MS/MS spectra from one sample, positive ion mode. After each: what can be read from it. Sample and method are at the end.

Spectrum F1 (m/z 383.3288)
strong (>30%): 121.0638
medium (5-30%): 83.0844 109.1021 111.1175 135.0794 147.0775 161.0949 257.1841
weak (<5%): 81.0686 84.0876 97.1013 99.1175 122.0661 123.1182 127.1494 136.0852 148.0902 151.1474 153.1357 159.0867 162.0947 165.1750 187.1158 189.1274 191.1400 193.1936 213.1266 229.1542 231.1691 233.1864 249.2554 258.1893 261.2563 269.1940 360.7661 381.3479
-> Candidate ion formulas, none certain: C27H43O+ 0.66. Assuming C27H43O+: fragment formulas: 249.2554 C18H33+, 189.1274 C13H17O+, 161.0949 C11H13O+, 135.0794 C9H11O+, 121.0638 C8H9O+, 111.1175 C8H15+, 97.1013 C7H13+, 83.0844 C6H11+. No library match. Eluted at 9.0 min.

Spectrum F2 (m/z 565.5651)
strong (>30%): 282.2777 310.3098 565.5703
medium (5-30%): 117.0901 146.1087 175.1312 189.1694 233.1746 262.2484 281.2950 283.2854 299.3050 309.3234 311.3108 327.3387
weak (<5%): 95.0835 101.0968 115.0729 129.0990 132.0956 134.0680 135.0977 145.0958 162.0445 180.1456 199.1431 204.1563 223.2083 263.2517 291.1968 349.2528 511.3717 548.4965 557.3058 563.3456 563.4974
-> Candidate ion formulas, none certain: C36H73N2O2+ 0.39. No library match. Eluted at 9.0 min.

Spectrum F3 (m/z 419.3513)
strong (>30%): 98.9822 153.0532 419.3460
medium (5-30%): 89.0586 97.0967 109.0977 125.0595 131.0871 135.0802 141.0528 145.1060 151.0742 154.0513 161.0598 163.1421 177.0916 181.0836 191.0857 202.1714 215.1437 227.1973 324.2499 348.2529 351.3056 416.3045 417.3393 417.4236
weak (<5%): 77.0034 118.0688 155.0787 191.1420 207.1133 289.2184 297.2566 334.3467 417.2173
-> Ion formula probably C27H47O3+. Eluted at 9.0 min.
Assigned peaks: 125.0595 C7H9O2+; 135.0802 C9H11O+; 141.0528 C7H9O3+; 151.0742 C9H11O2+; 153.0532 C8H9O3+; 161.0598 C10H9O2+; 181.0836 C10H13O3+; 191.1420 C13H19O+; 215.1437 C15H19O+; 351.3056 C26H39+ (CH8O3 lost); 419.3460 C27H47O3+ precursor
Chance of each structure for C27H46O3 [M+H]+: 7% 7alpha,25-dihydroxycholesterol, CC(CCCC(C)(C)O)C1CCC2C3C(O)C=C4CC(O)CCC4(C)C3CCC12C; 4% methyl 4-nonadecoxybenzoate, CCCCCCCCCCCCCCCCCCCOc1ccc(C(=O)OC)cc1; 89% other

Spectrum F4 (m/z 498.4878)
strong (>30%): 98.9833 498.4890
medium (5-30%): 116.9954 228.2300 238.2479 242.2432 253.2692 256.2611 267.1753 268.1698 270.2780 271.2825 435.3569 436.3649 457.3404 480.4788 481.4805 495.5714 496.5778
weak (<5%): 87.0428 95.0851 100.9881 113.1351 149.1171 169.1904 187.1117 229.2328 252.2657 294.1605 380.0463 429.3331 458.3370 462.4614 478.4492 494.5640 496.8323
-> Ion formula probably C31H64NO3+. Some main peaks are unassigned, so the spectrum may be mixed. Eluted at 9.1 min.

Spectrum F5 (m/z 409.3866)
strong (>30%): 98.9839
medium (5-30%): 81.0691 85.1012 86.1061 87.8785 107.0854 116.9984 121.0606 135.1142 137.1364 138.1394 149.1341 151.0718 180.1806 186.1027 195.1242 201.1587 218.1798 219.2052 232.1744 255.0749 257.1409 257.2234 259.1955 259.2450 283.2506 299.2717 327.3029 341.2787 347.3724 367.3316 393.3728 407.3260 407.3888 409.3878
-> Low-mass fragments fit 107.0854 C8H11+, 85.1012 C6H13+, 81.0691 C6H9+. No formula scored well. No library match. Eluted at 9.0 min.

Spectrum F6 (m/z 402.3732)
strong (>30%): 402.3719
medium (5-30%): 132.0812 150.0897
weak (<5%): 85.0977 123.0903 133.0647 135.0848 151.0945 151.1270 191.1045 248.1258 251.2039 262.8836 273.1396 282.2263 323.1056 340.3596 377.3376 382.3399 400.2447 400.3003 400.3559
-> Ion formula probably C27H48NO+. A better scan would help confirm this. Eluted at 9.1 min.

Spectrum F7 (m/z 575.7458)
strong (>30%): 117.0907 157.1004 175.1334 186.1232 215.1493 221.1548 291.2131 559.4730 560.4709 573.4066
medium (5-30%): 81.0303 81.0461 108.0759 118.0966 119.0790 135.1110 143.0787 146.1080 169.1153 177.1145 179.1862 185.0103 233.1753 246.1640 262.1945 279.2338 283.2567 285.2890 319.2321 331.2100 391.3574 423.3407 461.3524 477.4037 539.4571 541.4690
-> Low-mass fragments fit 157.1004 C12H13+, 135.1110 C5H15N2O2+. No formula scored well. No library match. Eluted at 8.9 min.

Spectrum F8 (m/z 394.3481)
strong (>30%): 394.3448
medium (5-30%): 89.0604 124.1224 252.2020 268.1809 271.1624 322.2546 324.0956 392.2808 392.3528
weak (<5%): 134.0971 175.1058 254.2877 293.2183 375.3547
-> Ion formula probably C28H44N+. A better scan would help confirm this. Eluted at 9.0 min.

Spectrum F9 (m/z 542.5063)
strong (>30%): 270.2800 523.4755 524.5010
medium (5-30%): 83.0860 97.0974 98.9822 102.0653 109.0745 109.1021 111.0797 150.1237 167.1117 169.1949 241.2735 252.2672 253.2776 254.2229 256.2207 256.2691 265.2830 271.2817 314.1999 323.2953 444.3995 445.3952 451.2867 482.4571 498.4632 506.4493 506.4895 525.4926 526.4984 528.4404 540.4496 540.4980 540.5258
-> Low-mass fragments fit 169.1949 C12H25+, 83.0860 C6H11+. No formula scored well. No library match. Eluted at 9.0 min.

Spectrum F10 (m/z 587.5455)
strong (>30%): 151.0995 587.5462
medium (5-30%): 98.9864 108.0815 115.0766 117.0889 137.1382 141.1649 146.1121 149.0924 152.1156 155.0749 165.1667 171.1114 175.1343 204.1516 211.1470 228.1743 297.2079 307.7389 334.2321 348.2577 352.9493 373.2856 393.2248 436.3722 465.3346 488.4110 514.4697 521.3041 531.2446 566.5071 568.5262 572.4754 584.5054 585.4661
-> Ion formula probably C36H72N2NaO2+. Another ion of the same compound would help confirm this. Eluted at 9.0 min.

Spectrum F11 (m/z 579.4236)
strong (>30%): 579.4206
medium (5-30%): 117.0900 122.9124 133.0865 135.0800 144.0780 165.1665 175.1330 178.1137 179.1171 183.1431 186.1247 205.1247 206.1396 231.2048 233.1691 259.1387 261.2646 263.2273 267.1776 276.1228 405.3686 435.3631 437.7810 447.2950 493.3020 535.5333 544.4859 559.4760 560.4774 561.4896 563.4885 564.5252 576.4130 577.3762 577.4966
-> Ion formula probably C34H59O7+. Eluted at 8.9 min.

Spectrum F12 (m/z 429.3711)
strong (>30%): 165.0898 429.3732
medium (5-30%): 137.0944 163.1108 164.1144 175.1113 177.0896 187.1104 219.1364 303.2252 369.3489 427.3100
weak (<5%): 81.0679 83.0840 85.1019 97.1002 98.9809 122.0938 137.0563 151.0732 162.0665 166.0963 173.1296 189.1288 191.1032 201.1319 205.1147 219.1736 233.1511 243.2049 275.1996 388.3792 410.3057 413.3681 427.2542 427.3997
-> Ion formula probably C29H49O2+. Eluted at 9.1 min.
Assigned peaks: 83.0840 C6H11+; 85.1019 C6H13+; 97.1002 C7H13+; 137.0944 C9H13O+; 151.0732 C9H11O2+; 163.1108 C11H15O+; 165.0898 C10H13O2+; 175.1113 C12H15O+; 177.0896 C11H13O2+; 187.1104 C13H15O+; 219.1364 C14H19O2+; 219.1736 C15H23O+; 233.1511 C15H21O2+; 275.1996 C18H27O2+; 369.3489 C27H45+ (C2H4O2 lost); 429.3732 C29H49O2+ precursor
Chance of each structure for C29H48O2 [M+H]+: 30% Cc1c(C)c2c(c(C)c1O)C=CC(C)(CCCC(C)CCCC(C)CCCC(C)C)O2; 3% C=C(C)C(CCC(C)CCCC(C)C)CCC1(C)CCc2c(C)c(O)c(C)c(C)c2O1; 67% other

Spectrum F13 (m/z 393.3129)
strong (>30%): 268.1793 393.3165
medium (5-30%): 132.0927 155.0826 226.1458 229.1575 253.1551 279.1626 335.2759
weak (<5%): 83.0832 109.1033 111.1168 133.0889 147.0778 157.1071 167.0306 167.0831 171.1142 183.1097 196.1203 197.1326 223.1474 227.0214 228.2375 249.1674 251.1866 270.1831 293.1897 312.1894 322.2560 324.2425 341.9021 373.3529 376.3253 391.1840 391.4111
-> Ion formula probably C28H41O+. A better scan would help confirm this. Eluted at 9.0 min.

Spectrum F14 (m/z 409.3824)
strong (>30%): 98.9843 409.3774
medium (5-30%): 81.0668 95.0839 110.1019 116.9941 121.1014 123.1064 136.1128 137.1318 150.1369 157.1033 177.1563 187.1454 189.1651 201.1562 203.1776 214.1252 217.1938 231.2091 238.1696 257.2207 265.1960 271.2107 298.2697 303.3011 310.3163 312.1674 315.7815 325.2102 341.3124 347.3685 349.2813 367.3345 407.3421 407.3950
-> Ion formula probably C30H49+. A better scan would help confirm this. Some main peaks are unassigned, so the spectrum may be mixed. Eluted at 9.0 min.

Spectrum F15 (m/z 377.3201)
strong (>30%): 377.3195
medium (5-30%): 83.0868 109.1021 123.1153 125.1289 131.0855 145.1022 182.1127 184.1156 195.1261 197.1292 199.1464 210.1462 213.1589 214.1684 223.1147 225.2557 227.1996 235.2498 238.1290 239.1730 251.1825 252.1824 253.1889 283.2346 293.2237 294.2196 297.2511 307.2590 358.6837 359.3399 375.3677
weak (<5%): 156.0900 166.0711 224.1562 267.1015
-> Ion formula probably C28H41+. Eluted at 8.9 min.

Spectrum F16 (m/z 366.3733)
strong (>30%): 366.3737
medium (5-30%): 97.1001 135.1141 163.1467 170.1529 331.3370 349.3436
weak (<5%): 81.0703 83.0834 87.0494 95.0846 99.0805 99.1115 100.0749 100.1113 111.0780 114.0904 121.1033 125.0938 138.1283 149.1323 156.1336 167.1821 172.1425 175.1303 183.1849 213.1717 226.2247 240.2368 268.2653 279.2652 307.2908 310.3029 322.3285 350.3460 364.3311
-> Probably FA 24:1 amide, C24H47NO, as [M+H]+. Eluted at 8.9 min.

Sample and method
Sample origin: Homo sapiens
Instrument: maXis impact HD
Material: stool (fecal swab)
Extract: 90% ethanol-water
Method: reverse-phase C18 LC-MS, maXis Impact HD qTOF
Project: American Gut Phase 1 - Metabolomics
Keywords: human, stool, fecal, metabolome
Accession: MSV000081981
